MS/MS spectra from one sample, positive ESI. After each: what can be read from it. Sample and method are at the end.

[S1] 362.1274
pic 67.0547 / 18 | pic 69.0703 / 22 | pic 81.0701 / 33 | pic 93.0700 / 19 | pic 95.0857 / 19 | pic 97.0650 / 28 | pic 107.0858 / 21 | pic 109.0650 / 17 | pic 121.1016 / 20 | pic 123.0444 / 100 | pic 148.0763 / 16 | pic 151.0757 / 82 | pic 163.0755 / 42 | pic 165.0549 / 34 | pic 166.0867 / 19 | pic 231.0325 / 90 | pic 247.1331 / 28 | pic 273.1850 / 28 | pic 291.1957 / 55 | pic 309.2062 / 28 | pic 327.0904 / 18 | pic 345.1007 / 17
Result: Losses from the precursor: NH3 to 345.1007, H2O + NH3 to 327.0904. Small ions: 166.0867 C9H12NO2+, 151.0757 C9H11O2+, 123.0444 C7H7O2+, 121.1016 C9H13+, 109.0650 C7H9O+, 107.0858 C8H11+, 97.0650 C6H9O+, 95.0857 C7H11+, 93.0700 C7H9+, 81.0701 C6H9+, 69.0703 C5H9+, 67.0547 C5H7+. Tentative formulas, best first: C15H24NO7S+ (80% of fragment height); C18H21ClN3O3+ (84% of fragment height). Eluted at 196 s.

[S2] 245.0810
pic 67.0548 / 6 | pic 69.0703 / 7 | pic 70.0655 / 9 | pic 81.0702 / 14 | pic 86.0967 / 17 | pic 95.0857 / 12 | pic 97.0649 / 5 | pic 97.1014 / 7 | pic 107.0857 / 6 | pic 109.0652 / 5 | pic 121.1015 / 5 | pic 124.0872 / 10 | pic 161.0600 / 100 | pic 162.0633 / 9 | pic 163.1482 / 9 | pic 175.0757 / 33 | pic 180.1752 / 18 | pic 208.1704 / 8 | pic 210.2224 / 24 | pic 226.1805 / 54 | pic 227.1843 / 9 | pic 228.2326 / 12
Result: Small ions: 124.0872 C6H10N3+, 109.0652 C7H9O+, 107.0857 C8H11+, 97.0649 C6H9O+, 86.0967 C5H12N+, 81.0702 C6H9+, 70.0655 C4H8N+, 67.0548 C5H7+. Eluted at 234 s.

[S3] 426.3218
pic 81.0702 / 48 (C6H9+) | pic 85.0285 / 30 (C4H5O2+) | pic 93.0702 / 27 (C7H9+) | pic 95.0856 / 34 (C7H11+) | pic 107.0494 / 43 (C7H7O+) | pic 107.0857 / 32 (C8H11+) | pic 119.0859 / 29 (C9H11+) | pic 131.0860 / 30 (C10H11+) | pic 133.0651 / 44 (C9H9O+) | pic 133.1018 / 28 (C10H13+) | pic 147.0807 / 44 (C10H11O+) | pic 151.0396 / 26 (C8H7O3+) | pic 159.1169 / 28 (C12H15+) | pic 259.1335 / 26 | pic 277.1439 / 35 | pic 339.1959 / 96 | pic 355.2640 / 65 (C24H35O2+ (loss of H9NO3)) | pic 357.2064 / 78 | pic 373.2007 / 28 | pic 373.2743 / 100 (C24H37O3+ (loss of 2 H2O + NH3)) | pic 374.2783 / 33 | pic 375.2163 / 41
Result: Likely formula C24H40O5 ([M+NH4]+, ion C24H44NO5+). Class: Steroids and steroid derivatives. This scan alone may not settle the call. Eluted at 231 s.
Candidates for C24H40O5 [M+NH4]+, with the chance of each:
  CC(CCC(=O)O)C1CCC2C3C(CCC12C)C1(C)CCC(O)CC1CC3(O)O 7%
  CC(CCC(=O)O)C1CCC2C3C(O)CC4CC(O)CCC4(C)C3C(O)CC12C 6%
  CC(CCC(=O)O)C1CCC2C3CCC4CC(O)(O)CCC4(C)C3CC(O)C12C 3%
  CC(CCC(=O)O)C1CC(O)C2C3CCC4CC(O)CCC4(C)C3C(O)CC12C 3%
  6a,12a-Dihydroxylithocholic acid, CC(CCC(=O)O)C1CCC2C3CC(O)C4CC(O)CCC4(C)C3CC(O)C12C 3%
  not listed 78%

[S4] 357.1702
pic 62.0606 / 7 | pic 67.0548 / 4 (C5H7+) | pic 81.0701 / 10 (C6H9+) | pic 93.0703 / 7 (C7H9+) | pic 95.0856 / 10 (C7H11+) | pic 107.0859 / 8 (C8H11+) | pic 109.1016 / 5 (C8H13+) | pic 117.0703 / 5 (C9H9+) | pic 121.1015 / 5 (C9H13+) | pic 131.0496 / 17 (C9H7O+) | pic 135.1173 / 5 (C10H15+) | pic 137.0602 / 100 (C8H9O2+) | pic 137.0967 / 5 (C9H13O+) | pic 138.0634 / 10 | pic 145.0652 / 34 (C10H9O+) | pic 162.0680 / 6 | pic 163.0755 / 26 (C10H11O2+) | pic 177.0914 / 95 (C11H13O2+) | pic 178.0947 / 12 | pic 230.0271 / 15 | pic 315.1165 / 36
Result: [M+H-H2O]+ of C21H26O6; best candidate, uncertain: Hexahydrocurcumin, COc1cc(CCC(=O)CC(O)CCc2ccc(O)c(OC)c2)ccc1O. Class: Diarylheptanoids. Eluted at 217 s.
Candidates, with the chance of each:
  Hexahydrocurcumin, COc1cc(CCC(=O)CC(O)CCc2ccc(O)c(OC)c2)ccc1O as [M+H-H2O]+ 69%
  Gingerenone A, COc1cc(CCC=CC(=O)CCc2ccc(O)c(OC)c2)ccc1O as [M+H]+ 4%
  not listed 27%

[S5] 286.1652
pic 67.0547 / 5 (C5H7+) | pic 69.0703 / 8 (C5H9+) | pic 76.0396 / 100 (C2H6NO2+) | pic 81.0701 / 12 (C6H9+) | pic 93.0701 / 6 (C7H9+) | pic 95.0858 / 10 (C7H11+) | pic 105.0701 / 8 (C8H9+) | pic 107.0858 / 6 (C8H11+) | pic 109.1015 / 20 (C8H13+) | pic 121.1016 / 7 (C9H13+) | pic 133.1016 / 21 (C10H13+) | pic 137.0604 / 6 (C8H9O2+) | pic 147.1173 / 35 (C11H15+) | pic 165.1278 / 11 (C11H17O+) | pic 175.1123 / 11 (C12H15O+) | pic 180.1022 / 7 (C10H14NO2+) | pic 193.1231 / 34 (C12H17O2+ (loss of C2H7NO3)) | pic 204.1388 / 5 (C13H18NO+ (loss of CH6O4)) | pic 222.1492 / 31 (C13H20NO2+ (loss of CH2O2 + H2O)) | pic 249.1852 / 8 | pic 250.1439 / 7 (C14H20NO3+ (loss of 2 H2O)) | pic 268.1546 / 11 (C14H22NO4+ (loss of H2O))
Result: A weak lead: FA 12:2;O2 amide of glycine, C14H23NO5, [M+H]+. Eluted at 234 s.

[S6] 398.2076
pic 72.0811 / 5 (C4H10N+) | pic 149.0601 / 7 (C9H9O2+) | pic 162.0917 / 5 (C10H12NO+) | pic 164.0707 / 24 (C9H10NO2+) | pic 273.1235 / 100 (C15H17N2O3+) | pic 274.1289 / 18 | pic 398.2079 / 9 (precursor)
Result: Likely formula C22H27N3O4 ([M+H]+, ion C22H28N3O4+). Eluted at 189 s.

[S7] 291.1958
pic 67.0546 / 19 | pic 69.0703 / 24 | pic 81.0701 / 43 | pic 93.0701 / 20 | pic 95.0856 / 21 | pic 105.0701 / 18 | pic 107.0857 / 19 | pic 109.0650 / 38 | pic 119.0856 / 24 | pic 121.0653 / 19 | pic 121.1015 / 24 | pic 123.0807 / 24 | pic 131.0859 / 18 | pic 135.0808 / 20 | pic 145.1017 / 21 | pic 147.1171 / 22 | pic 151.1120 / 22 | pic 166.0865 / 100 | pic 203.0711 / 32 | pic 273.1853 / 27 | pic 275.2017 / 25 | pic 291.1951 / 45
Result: Losses from the precursor: H2O to 273.1853. Small ions: 151.1120 C10H15O+, 147.1171 C11H15+, 145.1017 C11H13+, 135.0808 C9H11O+, 131.0859 C10H11+, 123.0807 C8H11O+, 121.1015 C9H13+, 121.0653 C8H9O+, 119.0856 C9H11+, 109.0650 C7H9O+, 107.0857 C8H11+, 105.0701 C8H9+, 95.0856 C7H11+, 93.0701 C7H9+, 81.0701 C6H9+, 69.0703 C5H9+, 67.0546 C5H7+. Eluted at 192 s.

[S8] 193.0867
pic 81.0701 / 7 (C6H9+) | pic 89.0599 / 11 | pic 93.0700 / 7 (C7H9+) | pic 105.0701 / 13 (C8H9+ (loss of C3H4O3)) | pic 107.0856 / 7 (C8H11+ (loss of C3H2O3)) | pic 115.0545 / 34 (C9H7+ (loss of C2H6O3)) | pic 119.0495 / 28 (C8H7O+ (loss of C3H6O2)) | pic 128.0195 / 22 | pic 133.0650 / 17 (C9H9O+ (loss of C2H4O2)) | pic 133.1015 / 25 | pic 135.0444 / 15 (C8H7O2+ (loss of C3H6O)) | pic 135.1172 / 37 | pic 143.0495 / 36 (C10H7O+ (loss of CH6O2)) | pic 147.0806 / 7 (C10H11O+ (loss of CH2O2)) | pic 147.1171 / 7 | pic 149.0601 / 8 (C9H9O2+ (loss of C2H4O)) | pic 151.0757 / 7 (C9H11O2+ (loss of C2H2O)) | pic 161.0599 / 11 (C10H9O2+ (loss of CH4O)) | pic 170.9733 / 7 | pic 175.0757 / 54 (C11H11O2+ (loss of H2O)) | pic 176.0791 / 8 | pic 193.0865 / 100 (precursor)
Result: [M+H]+ of C11H12O3; best candidate, uncertain: Dehydrozingerone, COc1cc(C=CC(C)=O)ccc1O. Eluted at 189 s.
Candidates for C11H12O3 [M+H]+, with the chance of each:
  Dehydrozingerone, COc1cc(C=CC(C)=O)ccc1O 69%
  4-(3-hydroxy-4-methoxyphenyl)but-3-en-2-one, COc1ccc(C=CC(C)=O)cc1O 3%
  not listed 28%

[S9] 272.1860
pic 62.0606 / 100 (C2H8NO+) | pic 67.0546 / 10 (C5H7+) | pic 69.0703 / 9 (C5H9+) | pic 81.0701 / 11 (C6H9+) | pic 109.0650 / 7 (C7H9O+) | pic 133.1016 / 25 (C10H13+) | pic 138.0555 / 18 (C7H8NO2+) | pic 147.1173 / 25 (C11H15+) | pic 149.1328 / 7 (C11H17+) | pic 150.0917 / 9 | pic 151.1120 / 10 (C10H15O+) | pic 165.1278 / 12 (C11H17O+) | pic 175.1123 / 12 (C12H15O+ (loss of C2H11NO3)) | pic 189.0553 / 8 | pic 193.1230 / 28 (C12H17O2+ (loss of C2H9NO2)) | pic 208.1700 / 11 (C13H22NO+ (loss of CH2O2 + H2O)) | pic 236.1647 / 79 (C14H22NO2+ (loss of 2 H2O)) | pic 237.1682 / 12 | pic 254.1754 / 64 (C14H24NO3+ (loss of H2O)) | pic 255.1792 / 11 | pic 256.0970 / 18 | pic 272.1859 / 20 (precursor)
Result: A weak lead: NAE 12:2;O2, C14H25NO4, [M+H]+. Eluted at 229 s.

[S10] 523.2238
pic 70.0656 / 4 (C4H8N+) | pic 107.0493 / 100 (C7H7O+) | pic 108.0528 / 5 | pic 130.0657 / 8 (C9H8N+) | pic 180.1022 / 10 (C10H14NO2+) | pic 188.0711 / 14 (C11H10NO2+) | pic 213.0918 / 10 (C14H13O2+) | pic 236.1071 / 51 (C16H14NO+) | pic 237.1107 / 9 | pic 252.1023 / 12 (C16H14NO2+) | pic 294.1127 / 92 (C18H16NO3+) | pic 295.1162 / 18 | pic 311.1395 / 11 (C18H19N2O3+) | pic 400.1549 / 47 (C25H22NO4+) | pic 401.1576 / 16 | pic 417.1814 / 8 (C25H25N2O4+)
Result: Best ion formula, uncertain: C32H31N2O5+. Eluted at 208 s.

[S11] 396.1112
pic 71.0496 / 5 (C4H7O+) | pic 81.0701 / 5 (C6H9+) | pic 107.0493 / 47 (C7H7O+) | pic 121.0651 / 5 (C8H9O+) | pic 121.1015 / 6 (C9H13+) | pic 123.0444 / 5 (C7H7O2+) | pic 133.0652 / 100 (C9H9O+) | pic 134.0686 / 9 | pic 145.0651 / 9 (C10H9O+) | pic 149.0601 / 6 (C9H9O2+) | pic 159.0806 / 5 (C11H11O+) | pic 187.0066 / 19 (C7H7O4S+) | pic 235.1122 / 5 (C17H15O+) | pic 245.0963 / 6 | pic 253.1228 / 8 (C17H17O2+) | pic 263.1069 / 25 | pic 281.1175 / 36 | pic 282.1201 / 7 | pic 299.1283 / 16 (C18H19O4+ (loss of H3NO3S)) | pic 341.1753 / 6 | pic 361.0741 / 27 (C18H17O6S+ (loss of H2O + NH3)) | pic 379.0850 / 28 (C18H19O7S+ (loss of NH3))
Result: Tentatively Enterolactone 3''-sulfate, O=C1OCC(Cc2cccc(OS(=O)(=O)O)c2)C1Cc1cccc(O)c1 or a related isomer (C18H18O7S, [M+NH4]+). Class: Furanoid lignans. Eluted at 204 s.
Candidates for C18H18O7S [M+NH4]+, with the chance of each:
  Enterolactone 3'-sulfate, O=C1OCC(Cc2cccc(O)c2)C1Cc1cccc(OS(=O)(=O)O)c1 30%
  Enterolactone 3''-sulfate, O=C1OCC(Cc2cccc(OS(=O)(=O)O)c2)C1Cc1cccc(O)c1 26%
  not listed 44%

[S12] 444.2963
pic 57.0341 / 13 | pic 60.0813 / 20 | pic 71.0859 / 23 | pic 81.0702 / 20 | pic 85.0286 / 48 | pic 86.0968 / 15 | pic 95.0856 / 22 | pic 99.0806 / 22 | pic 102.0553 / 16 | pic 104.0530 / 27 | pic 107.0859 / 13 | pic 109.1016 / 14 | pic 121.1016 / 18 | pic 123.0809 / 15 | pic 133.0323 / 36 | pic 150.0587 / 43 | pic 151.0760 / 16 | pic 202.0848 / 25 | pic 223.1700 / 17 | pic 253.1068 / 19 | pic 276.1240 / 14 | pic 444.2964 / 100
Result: Small ions: 151.0760 C9H11O2+, 123.0809 C8H11O+, 121.1016 C9H13+, 109.1016 C8H13+, 107.0859 C8H11+, 102.0553 C4H8NO2+, 99.0806 C6H11O+, 95.0856 C7H11+, 86.0968 C5H12N+, 85.0286 C4H5O2+, 81.0702 C6H9+, 71.0859 C5H11+, 60.0813 C3H10N+, 57.0341 C3H5O+. Tentative formulas, best first: C24H46NO2S2+ (91% of fragment height). Eluted at 205 s.

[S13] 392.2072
pic 57.0704 / 8 (C4H9+) | pic 70.0655 / 8 | pic 71.0859 / 8 (C5H11+) | pic 131.0496 / 11 (C9H7O+) | pic 137.0602 / 100 (C8H9O2+) | pic 138.0636 / 9 | pic 145.0652 / 7 (C10H9O+) | pic 149.0237 / 66 (C8H5O3+) | pic 150.0270 / 9 | pic 163.0755 / 30 (C10H11O2+) | pic 167.0342 / 6 (C8H7O4+) | pic 177.0914 / 47 (C11H13O2+) | pic 178.0948 / 5 | pic 179.0707 / 8 (C10H11O3+)
Result: [M+NH4]+ of C21H26O6; best candidate, uncertain: Hexahydrocurcumin, COc1cc(CCC(=O)CC(O)CCc2ccc(O)c(OC)c2)ccc1O. Eluted at 217 s.
Candidates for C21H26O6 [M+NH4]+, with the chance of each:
  Hexahydrocurcumin, COc1cc(CCC(=O)CC(O)CCc2ccc(O)c(OC)c2)ccc1O 54%
  not listed 46%

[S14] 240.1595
pic 107.0493 / 5 (C7H7O+) | pic 159.1171 / 35 (C12H15+ (loss of CH7NO3)) | pic 160.1203 / 5 | pic 163.0755 / 54 (C10H11O2+ (piece *Cc1ccc(C(C)C(=O)O)cc1)) | pic 164.0790 / 5 | pic 177.0913 / 5 (C11H13O2+ (loss of C2H9NO)) | pic 205.1228 / 100 (C13H17O2+ (loss of H2O + NH3)) | pic 206.1260 / 15 | pic 222.1490 / 7 (C13H20NO2+ (loss of H2O)) | pic 240.1596 / 8 (precursor)
Result: [M+NH4]+ of C13H18O3, probably 2-Hydroxyibuprofen, CC(C(=O)O)c1ccc(CC(C)(C)O)cc1. Class: Phenylpropanoic acids. Eluted at 202 s.
Candidates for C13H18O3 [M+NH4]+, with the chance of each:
  2-Hydroxyibuprofen, CC(C(=O)O)c1ccc(CC(C)(C)O)cc1 82%
  not listed 18%

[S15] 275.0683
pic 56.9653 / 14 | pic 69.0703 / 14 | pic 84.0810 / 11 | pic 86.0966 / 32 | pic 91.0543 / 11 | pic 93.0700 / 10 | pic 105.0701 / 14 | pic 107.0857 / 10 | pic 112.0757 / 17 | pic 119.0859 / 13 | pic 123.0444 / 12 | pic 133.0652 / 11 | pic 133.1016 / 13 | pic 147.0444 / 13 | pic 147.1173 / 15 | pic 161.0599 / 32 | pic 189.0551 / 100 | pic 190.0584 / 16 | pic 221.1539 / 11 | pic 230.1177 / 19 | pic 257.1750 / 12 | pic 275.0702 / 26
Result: Small ions: 133.1016 C10H13+, 123.0444 C7H7O2+, 119.0859 C9H11+, 112.0757 C6H10NO+, 107.0857 C8H11+, 105.0701 C8H9+, 93.0700 C7H9+, 91.0543 C7H7+, 86.0966 C5H12N+, 84.0810 C5H10N+, 69.0703 C5H9+. Eluted at 209 s.

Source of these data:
Species: Homo sapiens
Mass spectrometer: Q Exactive
Preparation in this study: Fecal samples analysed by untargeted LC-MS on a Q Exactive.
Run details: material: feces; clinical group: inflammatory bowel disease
Title: IBD Stool Samples Metabolomics
